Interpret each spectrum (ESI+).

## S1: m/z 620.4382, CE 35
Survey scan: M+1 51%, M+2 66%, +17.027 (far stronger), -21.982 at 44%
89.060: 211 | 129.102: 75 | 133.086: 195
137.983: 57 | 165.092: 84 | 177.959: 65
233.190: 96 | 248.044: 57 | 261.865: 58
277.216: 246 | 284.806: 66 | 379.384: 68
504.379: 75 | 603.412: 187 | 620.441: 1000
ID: Mass differences fit NH3 to 603.412. Fragments with one fitting formula: 165.092 C10H13O2+, 133.086 C6H13O3+, 129.102 C6H13N2O+, 89.060 C4H9O2+. Possible markers: 133.086 (polyethylene glycol unit), 89.060 (polyethylene glycol unit). Eluted at 3.1 min.

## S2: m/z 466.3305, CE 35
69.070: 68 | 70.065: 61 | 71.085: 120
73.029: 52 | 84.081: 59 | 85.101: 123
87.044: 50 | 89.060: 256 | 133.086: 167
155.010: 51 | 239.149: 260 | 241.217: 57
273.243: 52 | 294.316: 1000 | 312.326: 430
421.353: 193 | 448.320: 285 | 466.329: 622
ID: Likely formula C23H48NO6P ([M+H]+, ion C23H49NO6P+). Likely class: Glycerophospholipids. Estimated probability 0.84. The spectrum may be mixed. Eluted at 3.1 min.
Chance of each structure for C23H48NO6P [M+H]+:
  CCCCCCCCC=CCCCCCCCCNCCOP(=O)(O)OCC(O)CO (in silico) (11%)
  CCCCCCCCC=CCCCCCCCCC(CN)OP(=O)(O)OCC(O)CO (6%)
  other (83%)
Annotated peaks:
  466.329: precursor
  312.326: C20H42NO+ (loss of C3H7O5P)
  294.316: C20H40N+ (loss of C3H9O6P)
  273.243: C16H33O3+ (loss of C7H16NO3P)
  241.217: C15H29O2+
  155.010: C3H8O5P+
  87.044: C4H7O2+
  85.101: C6H13+
  84.081: C5H10N+
  73.029: C3H5O2+
  71.085: C5H11+
  70.065: C4H8N+
  69.070: C5H9+

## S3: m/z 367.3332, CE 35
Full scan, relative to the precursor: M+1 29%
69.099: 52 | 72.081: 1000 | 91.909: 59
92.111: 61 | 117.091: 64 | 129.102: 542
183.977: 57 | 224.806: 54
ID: Tentative composition C22H43N2O2+. This scan alone may not settle the call. Estimated probability 0.72. Eluted at 3.1 min.
Annotated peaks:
  129.102: C6H13N2O+
  117.091: C6H13O2+
  72.081: C4H10N+

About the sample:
Species: Homo sapiens
MS platform: Obitrap ID-X Tribrid
This injection: clinical group: deceased body donor; time: 2-10 days (fresh, pre-placement); method: reversed-phase C18, positive ESI, lipidomics; material: tibial bone; decomposition stage: Fresh
Title: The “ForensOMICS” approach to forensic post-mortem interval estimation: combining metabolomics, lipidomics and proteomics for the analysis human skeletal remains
